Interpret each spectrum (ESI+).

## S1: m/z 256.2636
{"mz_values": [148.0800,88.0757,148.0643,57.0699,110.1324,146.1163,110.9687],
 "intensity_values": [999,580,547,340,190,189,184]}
Composition C16H34NO+; not identified further. A better scan would help confirm this. Much of the strong signal is not assigned to this ion. Observed at 15.6 min.

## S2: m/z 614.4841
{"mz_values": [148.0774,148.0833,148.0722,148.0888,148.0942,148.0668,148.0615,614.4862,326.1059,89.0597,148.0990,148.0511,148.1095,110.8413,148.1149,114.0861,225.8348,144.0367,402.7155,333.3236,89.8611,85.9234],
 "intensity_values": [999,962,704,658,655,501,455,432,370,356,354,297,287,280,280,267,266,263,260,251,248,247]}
Ion formula probably C31H68NO10+. A better scan would help confirm this. Observed at 15.6 min.

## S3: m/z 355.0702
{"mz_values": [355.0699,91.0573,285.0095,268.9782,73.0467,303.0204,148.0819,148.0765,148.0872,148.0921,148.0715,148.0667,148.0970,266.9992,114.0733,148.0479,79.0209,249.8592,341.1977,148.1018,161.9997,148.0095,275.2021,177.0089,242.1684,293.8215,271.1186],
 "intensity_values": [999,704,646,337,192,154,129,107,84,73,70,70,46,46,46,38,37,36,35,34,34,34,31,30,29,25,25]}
Likely siloxane background ion. Observed at 15.6 min.

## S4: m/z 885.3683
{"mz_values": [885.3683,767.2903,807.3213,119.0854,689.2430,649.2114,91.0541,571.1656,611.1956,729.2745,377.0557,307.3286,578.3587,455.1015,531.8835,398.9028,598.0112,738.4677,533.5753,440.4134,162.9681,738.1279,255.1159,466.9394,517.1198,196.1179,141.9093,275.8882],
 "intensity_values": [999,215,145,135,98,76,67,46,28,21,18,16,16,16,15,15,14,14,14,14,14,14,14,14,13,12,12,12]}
Tentatively CC(C)(c1ccccc1)c1ccc(OP2(=O)OCC3(CO2)COP(=O)(Oc2ccc(C(C)(C)c4ccccc4)cc2C(C)(C)c2ccccc2)OC3)c(C(C)(C)c2ccccc2)c1 (C53H58O8P2, [M+H]+). Observed at 15.8 min.
Peak formulas, by exact mass: 885.3683 C53H59O8P2+ (precursor); 807.3213 C47H53O8P2+; 729.2745 C41H47O8P2+; 611.1956 C32H37O8P2+; 517.1198 C32H22O5P+; 455.1015 C20H25O8P2+; 377.0557 C14H19O8P2+; 255.1159 C20H15+; 119.0854 C9H11+; 91.0541 C7H7+
Candidates for C53H58O8P2 [M+H]+, with the chance of each: CC(C)(c1ccccc1)c1ccc(OP2(=O)OCC3(CO2)COP(=O)(Oc2ccc(C(C)(C)c4ccccc4)cc2C(C)(C)c2ccccc2)OC3)c(C(C)(C)c2ccccc2)c1: 0.67; not listed: 0.33

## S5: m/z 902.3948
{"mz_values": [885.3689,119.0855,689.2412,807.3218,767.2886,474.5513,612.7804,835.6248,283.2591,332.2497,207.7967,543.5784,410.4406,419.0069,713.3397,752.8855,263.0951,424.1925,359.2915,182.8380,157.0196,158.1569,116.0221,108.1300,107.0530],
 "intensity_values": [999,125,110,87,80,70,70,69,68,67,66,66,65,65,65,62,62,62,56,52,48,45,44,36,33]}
Ion formula probably C53H62NO8P2+. Another ion of the same compound would help confirm this. Observed at 15.9 min.
Peak formulas, by exact mass: 885.3689 C53H59O8P2+; 807.3218 C47H53O8P2+; 767.2886 C44H49O8P2+; 713.3397 C46H50O5P+; 689.2412 C38H43O8P2+; 419.0069 C18H13O8P2+; 263.0951 C11H21O3P2+; 119.0855 C9H11+

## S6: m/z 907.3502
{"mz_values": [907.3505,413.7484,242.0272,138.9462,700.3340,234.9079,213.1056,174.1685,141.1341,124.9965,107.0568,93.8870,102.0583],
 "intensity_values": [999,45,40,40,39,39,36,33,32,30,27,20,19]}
Ion formula probably C53H58NaO8P2+. Another ion of the same compound would help confirm this. Observed at 15.9 min.

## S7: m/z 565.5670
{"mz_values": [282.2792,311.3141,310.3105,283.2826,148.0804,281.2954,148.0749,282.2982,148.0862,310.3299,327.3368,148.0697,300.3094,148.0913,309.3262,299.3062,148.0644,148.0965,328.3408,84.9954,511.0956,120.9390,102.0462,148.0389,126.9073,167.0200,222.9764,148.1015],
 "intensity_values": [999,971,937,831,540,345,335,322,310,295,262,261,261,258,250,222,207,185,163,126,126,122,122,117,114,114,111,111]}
Tentatively N-[2-(hexadecanoylamino)ethyl]octadecanamide, CCCCCCCCCCCCCCCCCC(=O)NCCNC(=O)CCCCCCCCCCCCCCC or a related isomer (C36H72N2O2, [M+H]+). Much of the strong signal is not assigned to this ion. Observed at 15.9 min.

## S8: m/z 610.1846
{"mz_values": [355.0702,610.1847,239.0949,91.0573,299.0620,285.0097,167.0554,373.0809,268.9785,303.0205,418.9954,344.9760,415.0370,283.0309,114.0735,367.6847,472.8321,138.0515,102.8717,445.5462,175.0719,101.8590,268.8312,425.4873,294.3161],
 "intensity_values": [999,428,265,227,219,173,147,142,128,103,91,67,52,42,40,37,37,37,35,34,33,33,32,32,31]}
Likely siloxane background ion. Observed at 16.0 min.

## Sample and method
Sample origin: Escherichia coli
Mass spectrometer: Orbitrap Fusion Lumos
Preparation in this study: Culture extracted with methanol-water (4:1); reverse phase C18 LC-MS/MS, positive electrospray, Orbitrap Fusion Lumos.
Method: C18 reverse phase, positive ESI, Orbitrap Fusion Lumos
Material: bacterial culture
Extract: methanol-water (4:1)
Strain: BL21(DE3)
Genotype: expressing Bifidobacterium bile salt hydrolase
Bile acid set: conjugated (TG)
Treatment: untreated
Project: Bile salt hydrolase (BSH) recombinant Escherichia coli treated with Cholic acid / Deoxycholic acid, and Taurocholic acid / Glyocholic acid
